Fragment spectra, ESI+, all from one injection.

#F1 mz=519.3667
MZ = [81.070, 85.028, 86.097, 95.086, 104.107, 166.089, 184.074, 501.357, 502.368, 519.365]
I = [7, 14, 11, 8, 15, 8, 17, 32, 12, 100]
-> Neutral losses: H2O to 501.357. Small ions: 104.107 C5H14NO+, 95.086 C7H11+, 86.097 C5H12N+, 85.028 C4H5O2+, 81.070 C6H9+. Possible markers: 104.107 (choline). No confident formula. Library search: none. tR 4.7 min.

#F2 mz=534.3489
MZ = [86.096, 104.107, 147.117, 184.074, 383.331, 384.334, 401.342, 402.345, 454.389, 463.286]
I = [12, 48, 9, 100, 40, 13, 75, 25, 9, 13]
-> Small ions: 147.117 C11H15+, 104.107 C5H14NO+, 86.096 C5H12N+. Possible markers: 104.107 (choline). No confident formula. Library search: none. tR 4.7 min.

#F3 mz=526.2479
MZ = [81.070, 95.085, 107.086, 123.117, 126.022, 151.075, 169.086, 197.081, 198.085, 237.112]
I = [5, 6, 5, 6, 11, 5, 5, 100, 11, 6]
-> Small ions: 123.117 C9H15+, 95.085 C7H11+. No confident formula. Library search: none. tR 4.6 min.

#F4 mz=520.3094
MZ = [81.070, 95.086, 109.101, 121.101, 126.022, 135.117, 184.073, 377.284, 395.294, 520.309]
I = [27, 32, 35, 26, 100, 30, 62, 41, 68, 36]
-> Candidate ion formulas, none certain: C29H46NO5S+ 0.80. If C29H46NO5S+: main product ions: 395.294 C27H39O2+, 377.284 C27H37O+, 135.117 C10H15+, 126.022 C2H8NO3S+, 121.101 C9H13+, 109.101 C8H13+, 95.086 C7H11+, 81.070 C6H9+. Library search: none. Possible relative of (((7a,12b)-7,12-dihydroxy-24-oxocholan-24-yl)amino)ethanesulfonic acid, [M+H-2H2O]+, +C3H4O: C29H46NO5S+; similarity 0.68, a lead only. tR 5.0 min.

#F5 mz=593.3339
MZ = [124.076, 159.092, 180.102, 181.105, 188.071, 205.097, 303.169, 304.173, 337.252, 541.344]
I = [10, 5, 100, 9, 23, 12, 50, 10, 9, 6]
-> [M+H]+ of C33H44N4O6; best candidate, uncertain: Urobilinogen, CCC1=C(C)C(Cc2[nH]c(Cc3[nH]c(CC4NC(=O)C(C)=C4CC)c(C)c3CCC(=O)O)c(CCC(=O)O)c2C)NC1=O. Class: Tetrapyrroles and derivatives. Estimated probability 0.61. tR 4.6 min.
Possible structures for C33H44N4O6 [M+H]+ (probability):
- 0.61 Urobilinogen, CCC1=C(C)C(Cc2[nH]c(Cc3[nH]c(CC4NC(=O)C(C)=C4CC)c(C)c3CCC(=O)O)c(CCC(=O)O)c2C)NC1=O
- 0.06 CCC1=C(C)C(Cc2[nH]c(Cc3[nH]c(CC4NC(=O)C(CC)=C4C)c(C)c3CCC(=O)O)c(CCC(=O)O)c2C)NC1=O
- 0.33 something else
Assigned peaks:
- 337.252 C24H33O+
- 303.169 C17H23N2O3+
- 205.097 C11H13N2O2+
- 188.071 C11H10NO2+
- 180.102 C10H14NO2+
- 159.092 C10H11N2+
- 124.076 C7H10NO+

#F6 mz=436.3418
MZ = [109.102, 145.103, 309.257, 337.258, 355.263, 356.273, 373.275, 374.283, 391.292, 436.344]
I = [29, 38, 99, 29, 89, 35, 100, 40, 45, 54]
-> Likely formula C26H42O4 ([M+NH4]+, ion C26H46NO4+). Class: Steroids and steroid derivatives. This scan alone may not settle the call. Estimated probability 0.78. tR 4.8 min.
Possible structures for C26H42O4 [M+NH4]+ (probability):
- 0.16 CCOC(=O)CCC(C)C1CCC2C3CCC4CC(O)CCC4(C)C3CC(=O)C12C (in silico)
- 0.04 COC(=O)CCC(C)C1CCC2C3CCC4CC(OC)CCC4(C)C3CC(=O)C12C
- 0.80 something else
Assigned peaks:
- 436.344 C26H46NO4+ (precursor)
- 374.283 C24H38O3+•
- 373.275 C24H37O3+ (loss of C2H9NO)
- 356.273 C24H36O2+•
- 355.263 C24H35O2+ (loss of C2H11NO2)
- 309.257 C23H33+

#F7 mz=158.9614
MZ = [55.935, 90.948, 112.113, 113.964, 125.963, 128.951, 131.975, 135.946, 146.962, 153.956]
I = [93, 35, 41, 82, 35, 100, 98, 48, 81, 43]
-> Reads as inorganic or metal-containing ion. Estimated probability 0.80. tR 4.8 min.

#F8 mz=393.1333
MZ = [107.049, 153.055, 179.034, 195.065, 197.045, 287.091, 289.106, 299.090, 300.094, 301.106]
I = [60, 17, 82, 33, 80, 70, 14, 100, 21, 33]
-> Tentatively methylphelligrin A, COc1cc2c(c(O)c1Cc1ccccc1O)C(=O)CC(c1ccc(O)cc1)O2 or a related isomer (C23H20O6, [M+H]+). Estimated probability 0.51. tR 4.9 min.
Possible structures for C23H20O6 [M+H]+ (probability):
- 0.17 COc1cc(O)c(Cc2ccccc2O)c(O)c1C(=O)C=Cc1ccc(O)cc1
- 0.14 methylphelligrin A, COc1cc2c(c(O)c1Cc1ccccc1O)C(=O)CC(c1ccc(O)cc1)O2
- 0.11 Methylphelligrin B, COc1cc(O)c2c(c1Cc1ccccc1O)OC(c1ccc(O)cc1)CC2=O
- 0.10 COc1cc(O)c(Cc2ccccc2O)c2c1C(=O)CC(c1ccc(O)cc1)O2 (in silico)
- 0.48 something else
Assigned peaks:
- 301.106 C17H17O5+ (loss of C6H4O)
- 299.090 C17H15O5+ (loss of C6H6O)
- 289.106 C16H17O5+
- 287.091 C16H15O5+
- 197.045 C9H9O5+
- 195.065 C10H11O4+
- 179.034 C9H7O4+
- 153.055 C8H9O3+
- 107.049 C7H7O+

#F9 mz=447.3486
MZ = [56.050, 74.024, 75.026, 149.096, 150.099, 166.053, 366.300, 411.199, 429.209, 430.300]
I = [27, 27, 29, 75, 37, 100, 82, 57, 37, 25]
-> Tentative composition C28H47O4+. This scan alone may not settle the call. Some main peaks are unassigned, so the spectrum may be mixed. tR 5.0 min.

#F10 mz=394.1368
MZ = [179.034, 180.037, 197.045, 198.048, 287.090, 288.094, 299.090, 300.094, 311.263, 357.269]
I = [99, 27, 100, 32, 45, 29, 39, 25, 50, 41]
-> Likely formula C23H20O6 ([M+H]+, ion C23H21O6+). The selected precursor is its M+1 isotope peak. Estimated probability 0.84. tR 4.9 min.

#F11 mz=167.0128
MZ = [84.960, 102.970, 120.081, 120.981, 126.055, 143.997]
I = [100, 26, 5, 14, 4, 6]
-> Reads as calcium adduct ion (CaC5H7N2O2+). Estimated probability 0.89. tR 4.6 min.

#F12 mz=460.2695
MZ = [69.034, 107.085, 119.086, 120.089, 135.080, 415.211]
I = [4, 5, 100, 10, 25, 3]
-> Small ions: 119.086 C9H11+. No confident formula. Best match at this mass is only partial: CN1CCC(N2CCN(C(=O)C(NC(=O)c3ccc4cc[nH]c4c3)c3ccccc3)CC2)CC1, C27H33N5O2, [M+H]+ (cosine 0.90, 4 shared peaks). tR 4.9 min.

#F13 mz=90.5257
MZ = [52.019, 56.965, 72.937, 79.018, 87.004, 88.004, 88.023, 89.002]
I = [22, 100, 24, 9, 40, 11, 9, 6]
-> No confident formula. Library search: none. tR 5.0 min.

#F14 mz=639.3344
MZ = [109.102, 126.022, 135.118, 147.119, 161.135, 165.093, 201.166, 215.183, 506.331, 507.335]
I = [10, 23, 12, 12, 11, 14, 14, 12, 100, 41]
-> Likely formula C29H51NO9S2 ([M+NH4]+, ion C29H55N2O9S2+). Estimated probability 0.85. tR 5.0 min.
Assigned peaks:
- 215.183 C13H27S+
- 201.166 C12H25S+
- 147.119 C8H19S+
- 126.022 C2H8NO3S+

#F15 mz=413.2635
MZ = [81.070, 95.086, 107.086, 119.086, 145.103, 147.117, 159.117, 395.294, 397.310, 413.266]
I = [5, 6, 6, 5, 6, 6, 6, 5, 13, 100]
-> The ion is C24H38NaO4+. Class: Steroids and steroid derivatives. Estimated probability 0.97. tR 4.7 min.
Assigned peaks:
- 413.266 C24H38NaO4+ (precursor)
- 159.117 C12H15+
- 147.117 C11H15+
- 119.086 C9H11+
- 107.086 C8H11+
- 95.086 C7H11+
- 81.070 C6H9+

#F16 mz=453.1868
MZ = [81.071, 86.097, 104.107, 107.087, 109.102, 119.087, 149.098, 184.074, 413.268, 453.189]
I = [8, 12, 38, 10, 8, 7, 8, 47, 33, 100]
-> Small ions: 104.107 C5H14NO+, 81.071 C6H9+. Possible markers: 104.107 (choline). No confident formula. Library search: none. tR 4.7 min.

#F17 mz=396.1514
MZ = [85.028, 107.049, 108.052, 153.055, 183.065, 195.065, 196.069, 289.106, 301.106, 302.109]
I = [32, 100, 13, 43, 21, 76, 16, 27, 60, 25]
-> Tentative composition C23H23O6+. The selected precursor is its M+1 isotope peak. Estimated probability 0.63. tR 5.0 min.

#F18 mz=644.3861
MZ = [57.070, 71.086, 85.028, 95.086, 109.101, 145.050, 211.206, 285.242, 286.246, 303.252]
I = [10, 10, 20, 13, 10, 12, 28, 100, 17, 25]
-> Tentative composition C29H58NO14+. tR 4.9 min.
Assigned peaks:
- 303.252 C17H35O4+
- 285.242 C17H33O3+
- 211.206 C14H27O+
- 145.050 C6H9O4+
- 109.101 C8H13+
- 95.086 C7H11+
- 85.028 C4H5O2+
- 71.086 C5H11+
- 57.070 C4H9+

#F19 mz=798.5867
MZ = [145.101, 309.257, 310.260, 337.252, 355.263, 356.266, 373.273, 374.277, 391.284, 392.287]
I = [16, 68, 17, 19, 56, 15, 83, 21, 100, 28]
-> Tentative composition C48H80NO8+. Another ion of the same compound would help confirm this. Estimated probability 0.89. tR 4.8 min.
Assigned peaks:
- 391.284 C24H39O4+
- 373.273 C24H37O3+
- 355.263 C24H35O2+
- 337.252 C24H33O+
- 309.257 C23H33+
- 145.101 C11H13+

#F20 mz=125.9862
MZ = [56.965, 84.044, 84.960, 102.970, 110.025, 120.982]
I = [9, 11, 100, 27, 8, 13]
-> Reads as calcium adduct ion (CaC3H4NO2+). Estimated probability 0.65. tR 4.9 min.

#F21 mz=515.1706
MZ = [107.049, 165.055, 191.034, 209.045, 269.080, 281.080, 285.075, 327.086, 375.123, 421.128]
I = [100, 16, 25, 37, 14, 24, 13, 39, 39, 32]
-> Likely formula C30H26O8 ([M+H]+, ion C30H27O8+). Estimated probability 0.83. tR 4.7 min.
Assigned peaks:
- 421.128 C24H21O7+ (loss of C6H6O)
- 375.123 C23H19O5+
- 327.086 C18H15O6+
- 285.075 C16H13O5+
- 281.080 C17H13O4+
- 269.080 C16H13O4+
- 209.045 C10H9O5+
- 191.034 C10H7O4+
- 165.055 C9H9O3+
- 107.049 C7H7O+

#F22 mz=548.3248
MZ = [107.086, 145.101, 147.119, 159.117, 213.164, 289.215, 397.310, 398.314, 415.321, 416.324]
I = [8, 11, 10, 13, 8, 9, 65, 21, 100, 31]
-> Likely formula C27H46O8S ([M+NH4]+, ion C27H50NO8S+). tR 4.6 min.

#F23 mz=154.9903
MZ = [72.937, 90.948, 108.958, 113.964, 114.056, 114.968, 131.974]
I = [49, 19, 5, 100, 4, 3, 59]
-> Reads as inorganic or metal-containing ion. Estimated probability 0.80. tR 4.7 min.

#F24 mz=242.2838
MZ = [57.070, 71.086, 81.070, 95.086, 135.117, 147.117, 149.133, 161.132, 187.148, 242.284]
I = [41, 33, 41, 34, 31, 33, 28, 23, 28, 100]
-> The ion is C16H36N+. tR 5.0 min.

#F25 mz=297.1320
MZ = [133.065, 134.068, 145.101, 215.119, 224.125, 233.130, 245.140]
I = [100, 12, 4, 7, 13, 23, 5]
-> Tentative composition C15H21O6+. This scan alone may not settle the call. Estimated probability 0.76. tR 4.7 min.
Assigned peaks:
- 133.065 C9H9O+

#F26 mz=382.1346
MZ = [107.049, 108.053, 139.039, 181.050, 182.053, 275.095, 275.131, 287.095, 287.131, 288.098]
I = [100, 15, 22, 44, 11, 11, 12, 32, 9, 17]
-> Small ions: 139.039 C7H7O3+. No confident formula. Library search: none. tR 4.7 min.

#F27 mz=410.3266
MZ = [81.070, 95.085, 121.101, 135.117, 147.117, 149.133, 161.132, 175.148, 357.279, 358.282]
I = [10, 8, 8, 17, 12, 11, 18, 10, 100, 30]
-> [M+NH4]+ of C24H40O4; probably Deoxycholic acid, CC(CCC(=O)O)C1CCC2C3CCC4CC(O)CCC4(C)C3CC(O)C12C or a near isomer. Estimated probability 0.85. tR 5.0 min.
Possible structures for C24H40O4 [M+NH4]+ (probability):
- 0.41 Deoxycholic acid, CC(CCC(=O)O)C1CCC2C3CCC4CC(O)CCC4(C)C3CC(O)C12C
- 0.08 Hyodeoxycholic acid, CC(CCC(=O)O)C1CCC2C3CC(O)C4CC(O)CCC4(C)C3CCC12C
- 0.08 ChenoDeoxyCholic acid, CC(CCC(=O)O)C1CCC2C3C(O)CC4CC(O)CCC4(C)C3CCC12C
- 0.04 CC(CCC(=O)O)C1CCC2C3CCC4CC(O)CCC4(C)C3C(O)CC12C
- 0.04 11beta,12beta-Dihydroxy-5beta-cholan-24-oic Acid, CC(CCC(=O)O)C1CCC2C3CCC4CCCCC4(C)C3C(O)C(O)C12C
- 0.35 something else
Assigned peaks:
- 357.279 C24H37O2+ (loss of 2 H2O + NH3)
- 175.148 C13H19+
- 161.132 C12H17+
- 149.133 C11H17+
- 147.117 C11H15+
- 135.117 C10H15+
- 121.101 C9H13+
- 95.085 C7H11+
- 81.070 C6H9+

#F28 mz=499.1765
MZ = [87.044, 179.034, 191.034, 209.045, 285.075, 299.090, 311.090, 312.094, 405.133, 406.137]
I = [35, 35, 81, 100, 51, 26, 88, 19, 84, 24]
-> Likely formula C30H26O7 ([M+H]+, ion C30H27O7+). This scan alone may not settle the call. Estimated probability 0.74. tR 5.0 min.
Assigned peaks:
- 405.133 C24H21O6+ (loss of C6H6O)
- 311.090 C18H15O5+
- 299.090 C17H15O5+
- 285.075 C16H13O5+
- 209.045 C10H9O5+
- 191.034 C10H7O4+
- 179.034 C9H7O4+
- 87.044 C4H7O2+

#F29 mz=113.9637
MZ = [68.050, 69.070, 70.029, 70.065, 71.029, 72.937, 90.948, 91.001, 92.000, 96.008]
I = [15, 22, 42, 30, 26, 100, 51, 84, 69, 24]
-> Reads as iron adduct ion (FeC2H4NO+). This scan alone may not settle the call. Estimated probability 0.95. tR 5.0 min.

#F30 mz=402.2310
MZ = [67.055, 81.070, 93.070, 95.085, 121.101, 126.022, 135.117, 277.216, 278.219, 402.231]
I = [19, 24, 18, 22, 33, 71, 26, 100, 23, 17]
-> A weak lead: FA 18:3;O amide of taurine, C20H35NO5S, [M+H]+. Estimated probability 0.62. tR 4.7 min.
Assigned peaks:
- 402.231 C20H36NO5S+ (precursor)
- 277.216 C18H29O2+
- 135.117 C10H15+
- 126.022 C2H8NO3S+
- 121.101 C9H13+
- 95.085 C7H11+
- 93.070 C7H9+
- 81.070 C6H9+
- 67.055 C5H7+

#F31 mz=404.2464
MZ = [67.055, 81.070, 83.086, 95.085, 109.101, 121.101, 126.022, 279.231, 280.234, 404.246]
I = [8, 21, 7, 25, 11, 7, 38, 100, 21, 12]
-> A weak lead: FA 18:2;O amide of taurine, C20H37NO5S, [M+H]+. Estimated probability 0.68. tR 5.0 min.
Assigned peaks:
- 404.246 C20H38NO5S+ (precursor)
- 279.231 C18H31O2+
- 126.022 C2H8NO3S+
- 121.101 C9H13+
- 109.101 C8H13+
- 95.085 C7H11+
- 83.086 C6H11+
- 81.070 C6H9+
- 67.055 C5H7+

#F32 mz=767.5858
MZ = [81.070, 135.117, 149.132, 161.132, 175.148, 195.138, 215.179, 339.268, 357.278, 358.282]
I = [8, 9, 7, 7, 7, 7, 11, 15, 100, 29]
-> Tentatively CC(CCC(=O)OC1CCC2(C)C(CCC3C2CC(O)C2(C)C(C(C)CCC(=O)O)CCC32)C1)C1CCC2C3CCC4CC(O)CCC4(C)C3CC(O)C12C or a related isomer (C48H78O7, [M+H]+). Estimated probability 0.51. tR 5.0 min.
Assigned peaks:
- 357.278 C24H37O2+
- 339.268 C24H35O+
- 215.179 C16H23+
- 195.138 C12H19O2+
- 175.148 C13H19+
- 161.132 C12H17+
- 149.132 C11H17+
- 135.117 C10H15+
- 81.070 C6H9+

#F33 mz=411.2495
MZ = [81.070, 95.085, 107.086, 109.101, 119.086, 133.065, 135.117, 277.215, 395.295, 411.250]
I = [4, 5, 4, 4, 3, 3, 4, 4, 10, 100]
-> Likely formula C24H36O4 ([M+Na]+, ion C24H36NaO4+). Estimated probability 0.74. tR 4.9 min.
Assigned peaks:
- 411.250 C24H36NaO4+ (precursor)
- 135.117 C10H15+
- 133.065 C9H9O+
- 119.086 C9H11+
- 109.101 C8H13+
- 107.086 C8H11+
- 95.085 C7H11+
- 81.070 C6H9+

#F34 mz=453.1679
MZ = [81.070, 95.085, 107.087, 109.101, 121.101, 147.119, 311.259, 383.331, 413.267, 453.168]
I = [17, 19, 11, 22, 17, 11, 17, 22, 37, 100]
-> Small ions: 121.101 C9H13+, 109.101 C8H13+, 95.085 C7H11+, 81.070 C6H9+. No confident formula. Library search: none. tR 4.9 min.

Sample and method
Source: Mus musculus
MS platform: Q-Exactive
Preparation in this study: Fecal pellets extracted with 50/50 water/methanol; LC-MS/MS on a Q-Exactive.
Treatment: room air control
Latitude and longitude as deposited: 32.84 N, 117.26 W
Cage: 12
Dose: 4 weeks
Medium: high-fat diet
Setting: On counter
Genotype: LDLR knockout
Time: collection 8
Extract: 50/50 water/methanol
Material: feces
Dataset: Mouse Fecal Metabolites
